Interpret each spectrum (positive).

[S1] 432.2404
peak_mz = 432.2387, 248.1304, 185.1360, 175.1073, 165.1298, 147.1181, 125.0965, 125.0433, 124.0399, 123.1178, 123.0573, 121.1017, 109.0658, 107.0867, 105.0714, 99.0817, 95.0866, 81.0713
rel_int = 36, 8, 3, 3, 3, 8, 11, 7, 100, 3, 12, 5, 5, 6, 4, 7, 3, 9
By mass alone: 125.0965 C8H13O+, 124.0399 C6H6NO2+, 121.1017 C9H13+. Elutes at 4.5 min.

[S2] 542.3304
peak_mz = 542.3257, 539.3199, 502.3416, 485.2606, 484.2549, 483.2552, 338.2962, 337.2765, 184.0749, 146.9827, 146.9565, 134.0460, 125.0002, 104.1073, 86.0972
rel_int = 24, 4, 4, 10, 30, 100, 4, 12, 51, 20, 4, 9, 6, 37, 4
Precursor loses C3H9N to 483.2552. By mass alone: 104.1073 C5H14NO+. Elutes at 6.8 min.

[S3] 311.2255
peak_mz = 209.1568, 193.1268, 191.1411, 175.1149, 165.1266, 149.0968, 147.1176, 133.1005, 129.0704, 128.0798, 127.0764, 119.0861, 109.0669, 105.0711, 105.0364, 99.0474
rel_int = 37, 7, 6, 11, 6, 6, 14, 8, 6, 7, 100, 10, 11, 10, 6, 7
By mass alone: 147.1176 C11H15+, 133.1005 C10H13+, 119.0861 C9H11+. Elutes at 6.7 min.

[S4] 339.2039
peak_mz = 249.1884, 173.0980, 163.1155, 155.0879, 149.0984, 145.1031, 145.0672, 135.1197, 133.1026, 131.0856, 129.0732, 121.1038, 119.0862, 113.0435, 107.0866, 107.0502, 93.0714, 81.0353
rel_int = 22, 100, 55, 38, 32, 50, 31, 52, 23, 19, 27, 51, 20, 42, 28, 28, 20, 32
By mass alone: 131.0856 C10H11+, 119.0862 C9H11+, 107.0866 C8H11+. Elutes at 7.3 min.

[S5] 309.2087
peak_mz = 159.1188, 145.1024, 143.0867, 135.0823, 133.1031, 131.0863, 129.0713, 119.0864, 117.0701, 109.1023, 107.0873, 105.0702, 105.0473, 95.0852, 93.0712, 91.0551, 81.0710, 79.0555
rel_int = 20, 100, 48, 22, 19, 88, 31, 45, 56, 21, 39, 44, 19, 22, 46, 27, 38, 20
By mass alone: 131.0863 C10H11+, 119.0864 C9H11+, 117.0701 C9H9+, 105.0702 C8H9+, 95.0852 C7H11+, 91.0551 C7H7+. Elutes at 5.3 min.

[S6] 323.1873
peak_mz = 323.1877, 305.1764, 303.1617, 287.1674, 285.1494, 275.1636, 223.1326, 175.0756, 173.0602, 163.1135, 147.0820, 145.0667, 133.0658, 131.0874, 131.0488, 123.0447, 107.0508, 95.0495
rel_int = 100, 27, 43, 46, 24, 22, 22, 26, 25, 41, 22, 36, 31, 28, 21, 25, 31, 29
Precursor loses H2O to 305.1764. By mass alone: 123.0447 C7H7O2+, 95.0495 C6H7O+. Elutes at 5.1 min.

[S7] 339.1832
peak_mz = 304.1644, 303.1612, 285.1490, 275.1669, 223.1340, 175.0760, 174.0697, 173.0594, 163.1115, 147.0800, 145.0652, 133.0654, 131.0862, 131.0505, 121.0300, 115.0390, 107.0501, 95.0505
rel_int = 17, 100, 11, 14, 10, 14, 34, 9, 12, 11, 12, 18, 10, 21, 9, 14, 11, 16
Precursor loses 2 H2O to 303.1612, CH2O2 + H2O to 275.1669. By mass alone: 131.0862 C10H11+, 115.0390 C5H7O3+, 107.0501 C7H7O+. Elutes at 5.1 min.

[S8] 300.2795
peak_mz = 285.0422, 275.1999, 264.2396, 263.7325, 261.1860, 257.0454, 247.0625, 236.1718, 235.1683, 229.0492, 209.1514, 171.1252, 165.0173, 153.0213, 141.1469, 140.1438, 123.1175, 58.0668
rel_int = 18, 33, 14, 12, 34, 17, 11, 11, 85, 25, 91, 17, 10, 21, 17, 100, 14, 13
Unassigned. Elutes at 4.6 min.

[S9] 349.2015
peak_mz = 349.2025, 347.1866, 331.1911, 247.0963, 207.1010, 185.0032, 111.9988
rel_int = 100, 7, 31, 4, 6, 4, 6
ann = C20H29O5+ precursor, -, C20H27O4+ (loss of H2O), C14H15O4+ (loss of C6H14O), C12H15O3+ (loss of C8H14O2), -, -
Ion formula probably C20H29O5+. Confidence 0.85. Elutes at 5.3 min.

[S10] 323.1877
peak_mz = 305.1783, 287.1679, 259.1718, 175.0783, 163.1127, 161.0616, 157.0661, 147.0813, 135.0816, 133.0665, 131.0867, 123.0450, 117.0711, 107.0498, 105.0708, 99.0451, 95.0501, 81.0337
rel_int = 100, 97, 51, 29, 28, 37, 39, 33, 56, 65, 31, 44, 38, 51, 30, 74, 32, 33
Precursor loses CH2O2 + H2O to 259.1718. By mass alone: 163.1127 C11H15O+, 123.0450 C7H7O2+, 107.0498 C7H7O+, 105.0708 C8H9+, 95.0501 C6H7O+. Elutes at 5.5 min.

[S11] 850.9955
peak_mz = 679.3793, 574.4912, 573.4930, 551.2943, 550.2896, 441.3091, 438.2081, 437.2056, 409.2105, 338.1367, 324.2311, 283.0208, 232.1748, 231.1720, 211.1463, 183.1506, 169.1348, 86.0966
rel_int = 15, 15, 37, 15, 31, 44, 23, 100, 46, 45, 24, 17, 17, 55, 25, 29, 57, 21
By mass alone: 86.0966 C5H12N+. Elutes at 5.1 min.

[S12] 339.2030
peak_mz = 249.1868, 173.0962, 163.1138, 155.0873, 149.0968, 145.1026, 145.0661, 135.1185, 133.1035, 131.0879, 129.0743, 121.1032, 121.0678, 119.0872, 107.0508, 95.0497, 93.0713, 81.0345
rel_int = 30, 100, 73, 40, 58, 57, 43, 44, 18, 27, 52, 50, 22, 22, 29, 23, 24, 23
By mass alone: 149.0968 C10H13O+, 95.0497 C6H7O+, 81.0345 C5H5O+. Elutes at 6.4 min.

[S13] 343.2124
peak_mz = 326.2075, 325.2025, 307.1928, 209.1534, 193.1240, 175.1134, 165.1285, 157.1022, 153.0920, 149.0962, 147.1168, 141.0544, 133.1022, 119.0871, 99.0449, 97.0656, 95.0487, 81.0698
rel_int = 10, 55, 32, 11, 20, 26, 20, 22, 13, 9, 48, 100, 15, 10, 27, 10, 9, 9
ann = -, C18H29O5+ (loss of H2O), -, C13H21O2+ (loss of C5H10O4), -, -, -, -, C9H13O2+ (loss of C9H18O4), C10H13O+ (loss of C8H18O5), C11H15+ (loss of C7H16O6), C7H9O3+, -, -, C5H7O2+, C6H9O+, C6H7O+, C6H9+
Ion formula probably C18H31O6+. This spectrum alone may not be enough to confirm it. Confidence 0.58. Elutes at 4.5 min.

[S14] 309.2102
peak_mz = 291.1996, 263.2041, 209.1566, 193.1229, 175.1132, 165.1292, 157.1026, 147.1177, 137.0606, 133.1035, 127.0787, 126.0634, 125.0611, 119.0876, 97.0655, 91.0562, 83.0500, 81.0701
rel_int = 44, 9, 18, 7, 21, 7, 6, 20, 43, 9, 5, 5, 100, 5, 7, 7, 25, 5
Precursor loses H2O to 291.1996. By mass alone: 147.1177 C11H15+, 97.0655 C6H9O+, 83.0500 C5H7O+, 81.0701 C6H9+. Elutes at 6.5 min.

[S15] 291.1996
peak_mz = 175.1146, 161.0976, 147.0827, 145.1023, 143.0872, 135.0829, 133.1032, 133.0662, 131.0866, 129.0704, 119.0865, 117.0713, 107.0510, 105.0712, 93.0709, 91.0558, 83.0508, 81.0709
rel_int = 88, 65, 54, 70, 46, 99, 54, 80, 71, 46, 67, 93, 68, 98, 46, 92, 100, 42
By mass alone: 81.0709 C6H9+. Elutes at 6.8 min.

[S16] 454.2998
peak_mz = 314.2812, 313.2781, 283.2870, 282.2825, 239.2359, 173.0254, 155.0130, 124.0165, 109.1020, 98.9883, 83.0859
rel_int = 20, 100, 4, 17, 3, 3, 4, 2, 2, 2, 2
Ranked ion formulas (unconfirmed): C25H44NO4S+ (82% of fragment height). Elutes at 7.0 min.

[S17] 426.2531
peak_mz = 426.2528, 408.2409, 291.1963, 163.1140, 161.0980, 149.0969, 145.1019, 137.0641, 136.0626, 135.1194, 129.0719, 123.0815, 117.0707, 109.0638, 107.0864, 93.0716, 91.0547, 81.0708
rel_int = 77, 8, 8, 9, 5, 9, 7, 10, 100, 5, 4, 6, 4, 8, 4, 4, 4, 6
By mass alone: 149.0969 C10H13O+, 145.1019 C11H13+, 123.0815 C8H11O+, 81.0708 C6H9+. Elutes at 5.1 min.

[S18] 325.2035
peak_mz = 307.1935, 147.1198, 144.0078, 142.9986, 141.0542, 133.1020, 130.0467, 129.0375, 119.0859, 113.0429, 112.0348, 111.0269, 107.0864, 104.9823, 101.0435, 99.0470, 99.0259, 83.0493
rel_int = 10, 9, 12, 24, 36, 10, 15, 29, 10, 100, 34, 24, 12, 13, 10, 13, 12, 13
Precursor loses H2O to 307.1935. Ranked ion formulas (unconfirmed): C15H33O5S+ (74% of fragment height). If right, neutral C15H32O5S, [M+H]+. Under C15H33O5S+: assigned ions: 307.1935 C15H31O4S+, 147.1198 C8H19S+, 141.0542 C7H9O3+, 133.1020 C10H13+, 129.0375 C6H9OS+, 119.0859 C9H11+, 113.0429 C6H9S+, 111.0269 C6H7S+, 107.0864 C8H11+, 99.0259 C5H7S+, 83.0493 C5H7O+. Elutes at 5.4 min.

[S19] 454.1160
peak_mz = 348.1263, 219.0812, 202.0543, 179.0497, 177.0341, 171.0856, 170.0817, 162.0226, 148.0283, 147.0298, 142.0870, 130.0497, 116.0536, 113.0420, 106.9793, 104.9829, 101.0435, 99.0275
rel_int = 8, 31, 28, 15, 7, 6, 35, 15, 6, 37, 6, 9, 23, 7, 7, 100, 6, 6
By mass alone: 170.0817 C8H12NO3+, 142.0870 C7H12NO2+, 130.0497 C5H8NO3+. Ranked ion formulas (unconfirmed): C20H24NO9S+ (84% of fragment height). Elutes at 4.5 min.

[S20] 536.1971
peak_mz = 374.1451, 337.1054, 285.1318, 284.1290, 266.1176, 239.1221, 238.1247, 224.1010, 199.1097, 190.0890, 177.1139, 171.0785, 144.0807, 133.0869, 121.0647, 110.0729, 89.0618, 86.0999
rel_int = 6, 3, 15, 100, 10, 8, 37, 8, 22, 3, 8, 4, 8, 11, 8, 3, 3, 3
By mass alone: 144.0807 C10H10N+, 133.0869 C6H13O3+. Elutes at 4.5 min.

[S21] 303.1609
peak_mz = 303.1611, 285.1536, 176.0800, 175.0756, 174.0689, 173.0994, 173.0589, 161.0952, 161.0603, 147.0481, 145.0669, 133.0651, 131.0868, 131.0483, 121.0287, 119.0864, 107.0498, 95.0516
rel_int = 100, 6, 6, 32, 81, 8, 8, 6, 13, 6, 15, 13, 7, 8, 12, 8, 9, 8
By mass alone: 119.0864 C9H11+, 107.0498 C7H7O+. Elutes at 5.1 min.

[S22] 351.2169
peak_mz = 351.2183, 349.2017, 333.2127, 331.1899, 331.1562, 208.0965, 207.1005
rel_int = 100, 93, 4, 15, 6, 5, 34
Ion formula probably C20H31O5+. Elutes at 5.3 min.

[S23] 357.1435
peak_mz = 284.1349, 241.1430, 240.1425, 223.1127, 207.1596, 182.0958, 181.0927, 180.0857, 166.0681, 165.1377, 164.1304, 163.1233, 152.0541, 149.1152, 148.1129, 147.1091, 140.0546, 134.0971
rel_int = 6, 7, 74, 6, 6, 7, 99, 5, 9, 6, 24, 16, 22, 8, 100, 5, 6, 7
By mass alone: 148.1129 C10H14N+, 134.0971 C9H12N+. Elutes at 5.0 min.

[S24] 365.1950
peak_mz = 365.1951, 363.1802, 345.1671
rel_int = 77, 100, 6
Ion formula probably C20H29O6+. A better scan would help confirm this. Elutes at 4.4 min.

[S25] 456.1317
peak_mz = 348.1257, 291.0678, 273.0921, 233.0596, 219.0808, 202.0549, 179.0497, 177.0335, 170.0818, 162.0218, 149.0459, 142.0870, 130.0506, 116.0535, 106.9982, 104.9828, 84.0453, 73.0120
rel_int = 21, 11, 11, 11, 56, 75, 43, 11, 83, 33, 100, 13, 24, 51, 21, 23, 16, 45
ann = C10H26N3O6S2+ (loss of C6H4S), C7H19N2O6S2+ (loss of C9H11NS), -, -, -, C11H10N2S+•, C13H7O+, -, C8H12NO3+, C5H8NO3S+, C6H13S2+, C7H12NO2+, C5H8NO3+, C5H10NS+, -, -, C4H6NO+, -
Ion formula probably C16H30N3O6S3+. Likely class: Carboxylic acids and derivatives. Confidence 0.69. Elutes at 4.6 min.

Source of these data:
Source given for the study: food metagenome
Mass spectrometer: maXis
Preparation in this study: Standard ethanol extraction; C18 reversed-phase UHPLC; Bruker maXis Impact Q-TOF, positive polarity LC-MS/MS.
Study design: Global FoodOmics survey of metabolites in many fruits and vegetables, extracted with ethanol. Each run is a different food item, with no experimental treatment groups, plus blanks and a standard mix.
Method: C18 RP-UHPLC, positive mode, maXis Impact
Treatment: cooked
Extract: ethanol
Title: GFOP - Food - Plate12 fruit vegetable
Tags: Global FoodOmics, food, fruit, vegetable, GFOP, metabolome
